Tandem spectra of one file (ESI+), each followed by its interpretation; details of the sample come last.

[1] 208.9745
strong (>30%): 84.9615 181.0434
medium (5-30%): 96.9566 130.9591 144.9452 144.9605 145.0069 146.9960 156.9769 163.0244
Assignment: Not annotated. Eluted at 95 s.

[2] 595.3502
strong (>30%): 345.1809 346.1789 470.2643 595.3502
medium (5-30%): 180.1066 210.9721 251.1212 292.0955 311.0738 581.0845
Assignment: Tentative composition C33H47N4O6+. This scan alone may not settle the call. Eluted at 269 s.

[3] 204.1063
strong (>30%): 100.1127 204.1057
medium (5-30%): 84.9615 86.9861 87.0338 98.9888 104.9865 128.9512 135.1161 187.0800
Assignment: Composition C9H18NO2S+; not identified further. This scan alone may not settle the call. Eluted at 191 s.

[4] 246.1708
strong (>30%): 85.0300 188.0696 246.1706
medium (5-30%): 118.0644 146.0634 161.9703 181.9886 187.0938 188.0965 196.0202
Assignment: Tentative composition C12H24NO4+. Much of the strong signal is not assigned to this ion. Eluted at 144 s.

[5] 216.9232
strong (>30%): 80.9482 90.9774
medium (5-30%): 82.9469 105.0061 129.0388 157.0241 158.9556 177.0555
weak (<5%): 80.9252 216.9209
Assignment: Probably not a sample metabolite as such: salt cluster ion, C2O2ClF3Na3+. Eluted at 16 s.

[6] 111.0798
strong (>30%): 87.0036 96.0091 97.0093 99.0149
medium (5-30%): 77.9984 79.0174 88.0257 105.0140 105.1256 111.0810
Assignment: No confident match or formula. Eluted at 174 s.

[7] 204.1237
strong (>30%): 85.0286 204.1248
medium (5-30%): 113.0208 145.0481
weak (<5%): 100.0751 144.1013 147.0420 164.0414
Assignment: Composition C9H18NO4+; not identified further. Likely class: Carboxylic acids and derivatives. This scan alone may not settle the call. Eluted at 22 s.
Peak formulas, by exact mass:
  85.0286 = C4H5O2+ loss of C5H13NO2
  100.0751 = C5H10NO+ loss of C4H8O3
  144.1013 = C7H14NO2+ loss of C2H4O2
  204.1248 = C9H18NO4+ (precursor)

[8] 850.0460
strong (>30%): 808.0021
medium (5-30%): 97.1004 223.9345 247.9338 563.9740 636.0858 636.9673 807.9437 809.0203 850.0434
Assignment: Neutral losses: C3H6 to 808.0021. Eluted at 193 s.

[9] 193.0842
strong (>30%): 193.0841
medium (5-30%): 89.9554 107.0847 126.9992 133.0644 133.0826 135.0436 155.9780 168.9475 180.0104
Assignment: Tentative composition C9H14NaO3+. This ion alone may not settle the call. Eluted at 168 s.

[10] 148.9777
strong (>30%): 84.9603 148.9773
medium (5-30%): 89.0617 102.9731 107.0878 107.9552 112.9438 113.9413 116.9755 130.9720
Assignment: Probably not a sample metabolite as such: iron adduct ion, FeC2H7NO3+. This scan alone may not settle the call. Eluted at 55 s.

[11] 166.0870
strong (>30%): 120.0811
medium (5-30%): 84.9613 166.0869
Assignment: Composition C9H12NO2+; not identified further. This scan alone may not settle the call. Eluted at 64 s.
Chance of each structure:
  Cinnamic acid, O=C(O)C=Cc1ccccc1 as [M+NH4]+ 0.24
  Phenylalanine, NC(Cc1ccccc1)C(=O)O as [M+H]+ 0.09
  none of these 0.67
Peak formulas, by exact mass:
  120.0811 = C8H10N+ loss of CH2O2
  166.0869 = C9H12NO2+ (precursor)

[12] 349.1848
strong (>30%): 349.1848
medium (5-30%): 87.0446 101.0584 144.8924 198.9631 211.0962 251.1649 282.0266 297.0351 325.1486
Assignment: Tentative composition C14H30NaO8+. This ion alone may not settle the call. Much of the strong signal is not assigned to this ion. Eluted at 157 s.

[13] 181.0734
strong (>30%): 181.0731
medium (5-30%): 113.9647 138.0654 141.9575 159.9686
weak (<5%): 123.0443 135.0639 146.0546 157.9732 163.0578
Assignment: Tentative composition C7H9N4O2+. This scan alone may not settle the call. Eluted at 124 s.

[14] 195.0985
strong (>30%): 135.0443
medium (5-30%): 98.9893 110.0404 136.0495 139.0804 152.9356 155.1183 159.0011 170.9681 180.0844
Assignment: Tentative composition C9H16NaO3+. This scan alone may not settle the call. Much of the strong signal is not assigned to this ion. Eluted at 190 s.

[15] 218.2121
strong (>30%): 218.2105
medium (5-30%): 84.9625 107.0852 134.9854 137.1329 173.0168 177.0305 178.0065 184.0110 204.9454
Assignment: Tentative composition C12H28NO2+. This scan alone may not settle the call. Eluted at 224 s.

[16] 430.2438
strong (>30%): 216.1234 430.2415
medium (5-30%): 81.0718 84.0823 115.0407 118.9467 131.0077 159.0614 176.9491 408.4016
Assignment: Tentative composition C21H36NO8+. This scan alone may not settle the call. Eluted at 203 s.

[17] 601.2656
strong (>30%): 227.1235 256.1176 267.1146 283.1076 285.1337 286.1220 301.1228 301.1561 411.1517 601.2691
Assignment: Tentative composition C33H37N4O7+. This scan alone may not settle the call. Eluted at 234 s.
Peak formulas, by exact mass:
  227.1235 = C7H19N2O6+
  256.1176 = C12H18NO5+
  267.1146 = C16H15N2O2+
  283.1076 = C16H15N2O3+
  286.1220 = C20H16NO+
  301.1228 = C21H17O2+
  301.1561 = C17H21N2O3+
  601.2691 = C33H37N4O7+ (precursor)

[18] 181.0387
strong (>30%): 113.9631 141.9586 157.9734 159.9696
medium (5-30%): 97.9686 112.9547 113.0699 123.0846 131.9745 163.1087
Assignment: Reads as inorganic or metal-containing ion. This scan alone may not settle the call. Eluted at 86 s.

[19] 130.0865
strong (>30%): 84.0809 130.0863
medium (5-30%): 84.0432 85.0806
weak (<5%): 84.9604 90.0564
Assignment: Tentatively Pipecolic acid, O=C(O)C1CCCCN1 (C6H11NO2, [M+H]+). Likely class: Carboxylic acids and derivatives. This scan alone may not settle the call. Eluted at 21 s.
Chance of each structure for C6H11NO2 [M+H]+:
  Pipecolic acid, O=C(O)C1CCCCN1 0.65
  none of these 0.35
Peak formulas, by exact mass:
  84.0809 = C5H10N+ loss of CH2O2
  130.0863 = C6H12NO2+ (precursor)

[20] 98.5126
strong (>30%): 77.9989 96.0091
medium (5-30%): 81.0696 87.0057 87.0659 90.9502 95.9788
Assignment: Unknown. Eluted at 234 s.

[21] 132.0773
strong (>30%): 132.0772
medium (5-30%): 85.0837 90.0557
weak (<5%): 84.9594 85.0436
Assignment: C4H10N3O2+; most likely C4H9N3O2 as [M+H]+. No structure assigned. Eluted at 19 s.

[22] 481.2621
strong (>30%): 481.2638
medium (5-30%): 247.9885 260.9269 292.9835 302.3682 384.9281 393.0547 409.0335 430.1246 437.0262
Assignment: Tentative composition C20H42NaO11+. This ion alone may not settle the call. Much of the strong signal is not assigned to this ion. Eluted at 183 s.

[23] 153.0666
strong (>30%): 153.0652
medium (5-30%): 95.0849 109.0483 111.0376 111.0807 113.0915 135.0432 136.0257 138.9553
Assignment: Composition C7H9N2O2+; not identified further. This scan alone may not settle the call. Eluted at 52 s.

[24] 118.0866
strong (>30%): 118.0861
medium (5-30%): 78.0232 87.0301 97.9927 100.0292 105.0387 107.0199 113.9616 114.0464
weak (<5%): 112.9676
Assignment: Tentative composition C5H12NO2+. Eluted at 64 s.

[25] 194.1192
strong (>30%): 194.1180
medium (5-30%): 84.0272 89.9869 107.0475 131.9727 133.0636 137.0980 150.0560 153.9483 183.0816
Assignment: Tentative composition C11H16NO2+. This scan alone may not settle the call. Eluted at 223 s.

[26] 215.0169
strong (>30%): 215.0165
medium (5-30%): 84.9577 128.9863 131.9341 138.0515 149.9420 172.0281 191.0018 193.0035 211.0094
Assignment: Tentative composition C6H8NaO7+. This scan alone may not settle the call. Much of the strong signal is not assigned to this ion. Eluted at 23 s.

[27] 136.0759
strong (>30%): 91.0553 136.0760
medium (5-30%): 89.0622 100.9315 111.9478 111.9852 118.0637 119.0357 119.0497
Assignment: Composition C8H10NO+; not identified further. This scan alone may not settle the call. Eluted at 28 s.
Peak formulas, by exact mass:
  91.0553 = C7H7+ loss of CH3NO
  119.0497 = C8H7O+ loss of NH3
  136.0760 = C8H10NO+ (precursor)

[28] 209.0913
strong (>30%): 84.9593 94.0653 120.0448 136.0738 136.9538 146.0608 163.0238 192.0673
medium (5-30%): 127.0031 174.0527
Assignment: C10H13N2O3+; most likely C10H12N2O3 as [M+H]+. No structure assigned. Much of the strong signal is not assigned to this ion. Eluted at 63 s.

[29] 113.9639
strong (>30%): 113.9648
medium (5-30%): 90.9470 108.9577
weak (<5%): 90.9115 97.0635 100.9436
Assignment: Probably not a sample metabolite as such: iron adduct ion, FeC2H4NO+. This scan alone may not settle the call. Eluted at 145 s.

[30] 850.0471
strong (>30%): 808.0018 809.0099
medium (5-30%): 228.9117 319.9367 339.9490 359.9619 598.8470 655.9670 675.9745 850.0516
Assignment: Neutral losses: C3H6 to 808.0018. Eluted at 157 s.

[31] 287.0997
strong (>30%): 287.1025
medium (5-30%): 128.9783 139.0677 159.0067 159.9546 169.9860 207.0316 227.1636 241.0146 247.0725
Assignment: Tentative composition C13H16N2NaO4+. This scan alone may not settle the call. Eluted at 151 s.

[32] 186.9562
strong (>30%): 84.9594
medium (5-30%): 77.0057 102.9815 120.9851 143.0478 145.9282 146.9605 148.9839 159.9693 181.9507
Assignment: Tentative composition C4H5Cl2O4+. Much of the strong signal is not assigned to this ion. Eluted at 111 s.

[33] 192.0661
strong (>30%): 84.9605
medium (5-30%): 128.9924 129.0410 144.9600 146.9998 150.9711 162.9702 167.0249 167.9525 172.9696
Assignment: Tentative composition C10H10NO3+. Much of the strong signal is not assigned to this ion. Eluted at 62 s.

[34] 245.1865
strong (>30%): 86.0966 245.1886
medium (5-30%): 87.0994 150.0459 158.9711 163.9723 199.1814
weak (<5%): 124.0947 162.9982 166.0923
Assignment: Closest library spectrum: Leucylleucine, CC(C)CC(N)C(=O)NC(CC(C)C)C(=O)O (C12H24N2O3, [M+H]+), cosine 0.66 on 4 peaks; too weak to name it. Tentative formulas, best first: C12H25N2O3+ (score 0.15, explains 24%). Eluted at 162 s.

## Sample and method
Organism: Homo sapiens
MS platform: maXis 4G
Preparation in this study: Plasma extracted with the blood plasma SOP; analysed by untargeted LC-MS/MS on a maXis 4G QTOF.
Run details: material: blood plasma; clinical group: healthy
Project: Nobel twin study blood plasma
MassIVE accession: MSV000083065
